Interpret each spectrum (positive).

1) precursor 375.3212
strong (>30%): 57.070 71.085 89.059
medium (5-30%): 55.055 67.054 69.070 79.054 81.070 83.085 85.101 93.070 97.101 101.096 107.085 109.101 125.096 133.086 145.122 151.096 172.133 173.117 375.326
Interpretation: Tentative formulas, best first: C20H43N2O4+, score 0.65. Under C20H43N2O4+: assigned ions: 173.117 C9H17O3+, 172.133 C9H18NO2+, 151.096 C6H15O4+, 145.122 C8H17O2+, 125.096 C8H13O+, 109.101 C8H13+, 107.085 C8H11+, 101.096 C6H13O+, 97.101 C7H13+, 93.070 C7H9+, 85.101 C6H13+, 83.085 C6H11+, 81.070 C6H9+, 79.054 C6H7+, 71.085 C5H11+, 69.070 C5H9+, 67.054 C5H7+, 57.070 C4H9+, 55.055 C4H7+. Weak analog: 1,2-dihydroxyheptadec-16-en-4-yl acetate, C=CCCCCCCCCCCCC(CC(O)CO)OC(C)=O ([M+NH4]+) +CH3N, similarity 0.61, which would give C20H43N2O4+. tR 13.1 min.

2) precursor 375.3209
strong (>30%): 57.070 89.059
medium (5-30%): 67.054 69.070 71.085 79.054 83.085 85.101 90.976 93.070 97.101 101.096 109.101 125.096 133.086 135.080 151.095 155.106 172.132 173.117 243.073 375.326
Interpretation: Tentative formulas, best first: C20H43N2O4+, score 0.60. Under C20H43N2O4+: assigned ions: 173.117 C9H17O3+, 172.132 C9H18NO2+, 155.106 C9H15O2+, 151.095 C6H15O4+, 135.080 C9H11O+, 125.096 C8H13O+, 109.101 C8H13+, 101.096 C6H13O+, 97.101 C7H13+, 93.070 C7H9+, 85.101 C6H13+, 83.085 C6H11+, 79.054 C6H7+, 71.085 C5H11+, 69.070 C5H9+, 67.054 C5H7+, 57.070 C4H9+. tR 14.3 min.

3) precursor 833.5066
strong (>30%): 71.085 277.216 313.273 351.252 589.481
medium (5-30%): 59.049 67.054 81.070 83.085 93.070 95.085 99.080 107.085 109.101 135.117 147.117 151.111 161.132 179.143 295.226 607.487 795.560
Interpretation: Small ions: 161.132 C12H17+, 151.111 C10H15O+, 147.117 C11H15+, 135.117 C10H15+, 109.101 C8H13+, 107.085 C8H11+, 99.080 C6H11O+, 95.085 C7H11+, 93.070 C7H9+, 83.085 C6H11+, 81.070 C6H9+, 71.085 C5H11+, 67.054 C5H7+, 59.049 C3H7O+. tR 11.1 min.

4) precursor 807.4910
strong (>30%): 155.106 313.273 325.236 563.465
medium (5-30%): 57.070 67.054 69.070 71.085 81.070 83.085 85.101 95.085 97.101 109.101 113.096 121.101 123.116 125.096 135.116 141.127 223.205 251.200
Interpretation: Small ions: 155.106 C9H15O2+, 141.127 C9H17O+, 135.116 C10H15+, 125.096 C8H13O+, 123.116 C9H15+, 121.101 C9H13+, 113.096 C7H13O+, 109.101 C8H13+, 97.101 C7H13+, 95.085 C7H11+, 85.101 C6H13+, 83.085 C6H11+, 81.070 C6H9+, 71.085 C5H11+, 69.070 C5H9+, 67.054 C5H7+, 57.070 C4H9+. tR 10.4 min.

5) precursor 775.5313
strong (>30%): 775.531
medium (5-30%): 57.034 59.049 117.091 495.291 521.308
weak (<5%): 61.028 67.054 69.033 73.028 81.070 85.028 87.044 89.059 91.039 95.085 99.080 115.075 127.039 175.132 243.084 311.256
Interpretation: Small ions: 127.039 C6H7O3+, 117.091 C6H13O2+, 115.075 C6H11O2+, 99.080 C6H11O+, 95.085 C7H11+, 91.039 C3H7O3+, 89.059 C4H9O2+, 87.044 C4H7O2+, 85.028 C4H5O2+, 81.070 C6H9+, 73.028 C3H5O2+, 69.033 C4H5O+, 67.054 C5H7+, 61.028 C2H5O2+, 59.049 C3H7O+, 57.034 C3H5O+. tR 12.1 min.

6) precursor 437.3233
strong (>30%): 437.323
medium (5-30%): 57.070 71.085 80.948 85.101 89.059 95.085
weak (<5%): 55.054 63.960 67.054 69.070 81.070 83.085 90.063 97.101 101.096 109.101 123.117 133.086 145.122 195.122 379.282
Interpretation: Small ions: 145.122 C8H17O2+, 133.086 C6H13O3+, 123.117 C9H15+, 109.101 C8H13+, 101.096 C6H13O+, 97.101 C7H13+, 95.085 C7H11+, 89.059 C4H9O2+, 85.101 C6H13+, 83.085 C6H11+, 81.070 C6H9+, 71.085 C5H11+, 69.070 C5H9+, 67.054 C5H7+, 57.070 C4H9+, 55.054 C4H7+. tR 12.3 min.

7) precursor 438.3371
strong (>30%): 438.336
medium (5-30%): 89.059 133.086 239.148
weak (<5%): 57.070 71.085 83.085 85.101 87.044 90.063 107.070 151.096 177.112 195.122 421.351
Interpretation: Small ions: 151.096 C6H15O4+, 133.086 C6H13O3+, 89.059 C4H9O2+, 71.085 C5H11+, 57.070 C4H9+. tR 13.1 min.

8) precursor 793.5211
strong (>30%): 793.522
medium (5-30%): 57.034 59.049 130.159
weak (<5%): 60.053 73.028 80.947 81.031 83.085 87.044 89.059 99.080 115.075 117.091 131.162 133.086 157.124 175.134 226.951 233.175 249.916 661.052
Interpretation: Small ions: 133.086 C6H13O3+, 130.159 C8H20N+, 117.091 C6H13O2+, 115.075 C6H11O2+, 99.080 C6H11O+, 89.059 C4H9O2+, 87.044 C4H7O2+, 59.049 C3H7O+, 57.034 C3H5O+. tR 14.5 min.

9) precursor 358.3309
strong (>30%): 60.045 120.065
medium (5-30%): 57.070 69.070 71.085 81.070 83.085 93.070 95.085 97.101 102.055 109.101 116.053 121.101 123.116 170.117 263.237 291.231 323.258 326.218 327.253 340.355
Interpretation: Best ion formula, uncertain: C21H44NO3+. (p = 0.83). tR 11.3 min.
Fragment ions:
m/z 57.070 C4H9+
m/z 69.070 C5H9+
m/z 71.085 C5H11+
m/z 81.070 C6H9+
m/z 83.085 C6H11+
m/z 93.070 C7H9+
m/z 95.085 C7H11+
m/z 97.101 C7H13+
m/z 109.101 C8H13+
m/z 121.101 C9H13+
m/z 123.116 C9H15+
m/z 170.117 C9H16NO2+
m/z 263.237 C18H31O+ loss of C3H13NO2

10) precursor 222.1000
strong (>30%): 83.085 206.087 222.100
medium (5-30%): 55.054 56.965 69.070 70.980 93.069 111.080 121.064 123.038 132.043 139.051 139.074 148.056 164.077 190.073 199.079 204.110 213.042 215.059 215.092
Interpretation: Mass differences fit CH4O to 190.073. Small ions: 93.069 C7H9+, 83.085 C6H11+, 69.070 C5H9+, 55.054 C4H7+. tR 8.5 min.

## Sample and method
Source given for the study: environmental samples
Sample: extract: PPL solid-phase extraction; material: marine dissolved organic matter, PPL extract; method: laboratory 16
Project: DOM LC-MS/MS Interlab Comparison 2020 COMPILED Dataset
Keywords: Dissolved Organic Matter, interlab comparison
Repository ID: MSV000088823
